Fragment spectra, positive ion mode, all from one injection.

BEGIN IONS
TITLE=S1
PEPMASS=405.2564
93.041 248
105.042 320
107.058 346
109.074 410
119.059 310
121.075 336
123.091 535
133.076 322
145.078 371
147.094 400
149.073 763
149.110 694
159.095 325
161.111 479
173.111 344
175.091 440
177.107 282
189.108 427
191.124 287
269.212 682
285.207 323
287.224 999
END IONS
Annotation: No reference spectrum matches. No formula scored well. By mass alone: 133.076 C8H9N2+, 123.091 C7H11N2+, 121.075 C7H9N2+. RT = 4.5 min

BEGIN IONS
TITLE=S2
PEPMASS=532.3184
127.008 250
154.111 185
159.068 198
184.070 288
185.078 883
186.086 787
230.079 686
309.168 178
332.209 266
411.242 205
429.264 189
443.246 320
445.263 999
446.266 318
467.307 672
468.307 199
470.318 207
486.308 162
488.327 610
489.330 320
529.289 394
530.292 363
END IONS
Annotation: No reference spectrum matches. No formula scored well. Mass differences fit CO2 to 488.327. RT = 3.4 min

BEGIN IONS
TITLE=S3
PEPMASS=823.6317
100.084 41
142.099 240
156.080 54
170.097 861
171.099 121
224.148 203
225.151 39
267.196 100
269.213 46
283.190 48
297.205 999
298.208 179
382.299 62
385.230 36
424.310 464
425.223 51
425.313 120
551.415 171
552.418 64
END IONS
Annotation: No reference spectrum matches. No formula scored well. By mass alone: 170.097 C12H12N+, 156.080 C11H10N+. RT = 5.6 min

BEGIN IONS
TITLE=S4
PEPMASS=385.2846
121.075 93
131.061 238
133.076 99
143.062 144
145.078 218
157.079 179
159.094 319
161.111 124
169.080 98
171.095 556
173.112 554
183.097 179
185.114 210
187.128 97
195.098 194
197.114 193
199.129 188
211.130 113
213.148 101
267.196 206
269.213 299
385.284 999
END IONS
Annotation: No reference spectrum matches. No formula scored well. By mass alone: 133.076 C8H9N2+, 131.061 C8H7N2+. RT = 5.6 min

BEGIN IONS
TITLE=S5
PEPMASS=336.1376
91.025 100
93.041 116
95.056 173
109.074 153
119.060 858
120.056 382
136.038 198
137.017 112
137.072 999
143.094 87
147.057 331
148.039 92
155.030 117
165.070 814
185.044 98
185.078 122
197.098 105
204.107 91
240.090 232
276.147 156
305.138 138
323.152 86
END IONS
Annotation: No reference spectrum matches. No formula scored well. By mass alone: 119.060 C7H7N2+. RT = 2.9 min

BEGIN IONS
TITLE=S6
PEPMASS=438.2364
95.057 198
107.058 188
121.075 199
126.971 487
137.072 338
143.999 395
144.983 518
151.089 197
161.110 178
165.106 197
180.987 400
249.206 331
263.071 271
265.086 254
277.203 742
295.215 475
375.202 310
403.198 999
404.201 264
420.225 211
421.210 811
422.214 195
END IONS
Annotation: Ion formula probably C20H32N5O6+. RT = 4.4 min.
Annotated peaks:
- 421.210: C20H29N4O6+ (loss of NH3)
- 420.225: C20H30N5O5+ (loss of H2O)
- 403.198: C20H27N4O5+ (loss of H2O + NH3)
- 375.202: C19H27N4O4+ (loss of CH5NO2)
- 295.215: C17H29NO3+•
- 277.203: C15H25N4O+
- 265.086: C17H13O3+
- 137.072: C7H9N2O+
- 121.075: C7H9N2+

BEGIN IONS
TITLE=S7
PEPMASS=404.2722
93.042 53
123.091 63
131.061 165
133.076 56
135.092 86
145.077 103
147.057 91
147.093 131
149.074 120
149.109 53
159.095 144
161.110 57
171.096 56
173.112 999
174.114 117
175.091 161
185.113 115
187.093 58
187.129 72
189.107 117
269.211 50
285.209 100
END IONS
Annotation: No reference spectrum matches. No formula scored well. By mass alone: 135.092 C8H11N2+, 133.076 C8H9N2+, 123.091 C7H11N2+. RT = 5.6 min

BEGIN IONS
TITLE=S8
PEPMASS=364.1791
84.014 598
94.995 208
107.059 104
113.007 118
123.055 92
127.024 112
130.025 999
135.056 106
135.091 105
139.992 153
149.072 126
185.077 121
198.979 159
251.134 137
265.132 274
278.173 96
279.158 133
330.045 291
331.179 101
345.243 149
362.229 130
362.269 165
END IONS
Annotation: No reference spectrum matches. No formula scored well. By mass alone: 135.091 C8H11N2+. RT = 3.9 min

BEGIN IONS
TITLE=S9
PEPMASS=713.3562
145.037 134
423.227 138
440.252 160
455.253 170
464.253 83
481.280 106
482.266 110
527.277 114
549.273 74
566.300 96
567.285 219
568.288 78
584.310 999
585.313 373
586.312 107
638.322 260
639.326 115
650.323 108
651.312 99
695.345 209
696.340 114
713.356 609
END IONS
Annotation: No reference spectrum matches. No formula scored well. Mass differences fit H2O to 695.345, C2H5NO2 to 638.322, C5H7NO3 to 584.310. RT = 3.7 min

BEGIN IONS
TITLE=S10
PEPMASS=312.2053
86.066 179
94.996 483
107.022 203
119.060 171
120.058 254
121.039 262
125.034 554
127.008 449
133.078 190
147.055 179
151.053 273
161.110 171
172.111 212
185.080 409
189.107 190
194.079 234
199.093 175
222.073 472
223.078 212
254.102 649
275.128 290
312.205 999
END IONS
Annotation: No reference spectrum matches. No formula scored well. By mass alone: 119.060 C7H7N2+. RT = 3.1 min

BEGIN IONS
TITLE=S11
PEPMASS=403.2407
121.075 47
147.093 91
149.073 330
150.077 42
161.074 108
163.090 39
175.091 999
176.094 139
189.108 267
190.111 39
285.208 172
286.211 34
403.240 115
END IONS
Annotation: Ion formula probably C23H32FN2O3+. RT = 5.1 min.
Annotated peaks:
- 403.240: C23H32FN2O3+ (precursor)
- 189.108: C13H14F+
- 175.091: C12H12F+
- 147.093: C6H12FN2O+
- 121.075: C7H9N2+

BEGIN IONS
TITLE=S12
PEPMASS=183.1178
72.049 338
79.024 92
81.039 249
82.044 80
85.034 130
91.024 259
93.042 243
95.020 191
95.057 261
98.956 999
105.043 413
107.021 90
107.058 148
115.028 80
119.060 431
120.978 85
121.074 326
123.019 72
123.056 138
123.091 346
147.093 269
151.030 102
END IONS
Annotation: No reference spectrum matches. No formula scored well. RT = 3.2 min

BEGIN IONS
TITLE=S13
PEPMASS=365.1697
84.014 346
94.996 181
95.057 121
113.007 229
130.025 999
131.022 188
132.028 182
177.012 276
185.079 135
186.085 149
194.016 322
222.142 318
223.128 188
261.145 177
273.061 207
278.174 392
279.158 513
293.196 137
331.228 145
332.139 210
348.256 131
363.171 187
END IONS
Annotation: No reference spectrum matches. No formula scored well. RT = 3.3 min

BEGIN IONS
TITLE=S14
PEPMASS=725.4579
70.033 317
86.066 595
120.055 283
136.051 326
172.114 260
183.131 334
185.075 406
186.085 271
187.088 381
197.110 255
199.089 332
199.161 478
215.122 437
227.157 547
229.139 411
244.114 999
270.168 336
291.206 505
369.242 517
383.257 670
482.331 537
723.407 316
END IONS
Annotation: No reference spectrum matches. No formula scored well. By mass alone: 120.055 C6H6N3+. RT = 3.0 min

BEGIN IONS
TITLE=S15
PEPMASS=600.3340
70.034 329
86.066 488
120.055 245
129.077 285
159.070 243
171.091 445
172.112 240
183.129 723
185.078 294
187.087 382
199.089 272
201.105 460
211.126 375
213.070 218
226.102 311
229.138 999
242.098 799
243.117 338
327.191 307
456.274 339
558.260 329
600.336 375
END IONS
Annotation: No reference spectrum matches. No formula scored well. By mass alone: 172.112 C12H14N+, 171.091 C11H11N2+, 120.055 C6H6N3+. RT = 3.0 min

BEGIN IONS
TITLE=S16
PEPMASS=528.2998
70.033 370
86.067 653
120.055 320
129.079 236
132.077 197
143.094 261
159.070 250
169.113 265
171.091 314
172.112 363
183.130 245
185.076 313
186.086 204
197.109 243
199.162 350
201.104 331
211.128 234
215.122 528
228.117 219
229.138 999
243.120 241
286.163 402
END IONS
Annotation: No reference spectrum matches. No formula scored well. By mass alone: 172.112 C12H14N+, 171.091 C11H11N2+, 120.055 C6H6N3+. RT = 3.0 min

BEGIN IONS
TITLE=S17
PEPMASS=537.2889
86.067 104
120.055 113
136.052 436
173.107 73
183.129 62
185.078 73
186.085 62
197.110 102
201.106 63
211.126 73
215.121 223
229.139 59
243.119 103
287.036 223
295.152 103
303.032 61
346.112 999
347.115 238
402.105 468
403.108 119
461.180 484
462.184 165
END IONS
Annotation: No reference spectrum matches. No formula scored well. By mass alone: 173.107 C11H13N2+, 120.055 C6H6N3+. RT = 3.0 min

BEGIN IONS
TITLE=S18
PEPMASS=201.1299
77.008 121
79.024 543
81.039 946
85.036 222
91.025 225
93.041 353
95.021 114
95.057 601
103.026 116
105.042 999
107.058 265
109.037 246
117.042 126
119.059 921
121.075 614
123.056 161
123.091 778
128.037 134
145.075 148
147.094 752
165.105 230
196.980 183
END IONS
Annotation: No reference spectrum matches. No formula scored well. RT = 3.2 min

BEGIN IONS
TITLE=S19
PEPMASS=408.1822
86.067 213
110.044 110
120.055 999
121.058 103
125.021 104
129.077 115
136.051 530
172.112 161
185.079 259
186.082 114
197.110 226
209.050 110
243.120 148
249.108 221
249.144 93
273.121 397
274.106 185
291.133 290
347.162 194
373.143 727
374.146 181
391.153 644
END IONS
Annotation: Ion formula probably C16H30N3O7S+. RT = 3.0 min.
Annotated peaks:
- 391.153: C16H27N2O7S+ (loss of NH3)
- 373.143: C16H25N2O6S+ (loss of H2O + NH3)
- 347.162: C15H27N2O5S+ (loss of CH3NO2)
- 291.133: C15H19N2O4+
- 273.121: C12H19NO6+•
- 249.144: C10H21N2O5+
- 249.108: C9H17N2O6+
- 243.120: C7H19N2O7+
- 209.050: C10H11NO2S+•
- 197.110: C10H17N2S+
- 185.079: C7H11N3O3+•
- 172.112: C12H14N+
- 136.051: C6H6N3O+
- 125.021: C4H3N3O2+•
- 120.055: C6H6N3+
- 110.044: C2H8NO4+

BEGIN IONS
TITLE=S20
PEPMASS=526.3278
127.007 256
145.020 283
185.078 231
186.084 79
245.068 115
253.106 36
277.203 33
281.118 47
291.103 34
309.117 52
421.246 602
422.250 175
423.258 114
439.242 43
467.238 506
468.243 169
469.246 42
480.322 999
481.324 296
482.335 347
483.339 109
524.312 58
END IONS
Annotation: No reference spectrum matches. No formula scored well. Mass differences fit CO2 to 482.335, CH2O2 to 480.322. RT = 4.0 min

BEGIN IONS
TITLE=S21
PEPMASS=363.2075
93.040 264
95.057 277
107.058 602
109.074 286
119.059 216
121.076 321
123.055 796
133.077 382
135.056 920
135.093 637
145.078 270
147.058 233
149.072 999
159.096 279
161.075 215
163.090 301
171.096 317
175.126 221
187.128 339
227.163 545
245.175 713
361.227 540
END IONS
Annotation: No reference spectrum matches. No formula scored well. By mass alone: 121.076 C7H9N2+. RT = 4.9 min

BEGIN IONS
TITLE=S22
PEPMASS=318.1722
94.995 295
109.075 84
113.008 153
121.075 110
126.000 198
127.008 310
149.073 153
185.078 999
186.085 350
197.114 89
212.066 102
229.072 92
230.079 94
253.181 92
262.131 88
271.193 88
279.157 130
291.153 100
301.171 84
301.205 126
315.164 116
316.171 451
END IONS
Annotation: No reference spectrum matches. No formula scored well. RT = 3.5 min

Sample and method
Species: Collybia cookei
Instrument: impact HD
Extract: methanol
Material: mushroom fruiting body tissue
Setting: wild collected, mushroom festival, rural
Data set: Mount Pisgah Mushrooms 2019 Samples
MassIVE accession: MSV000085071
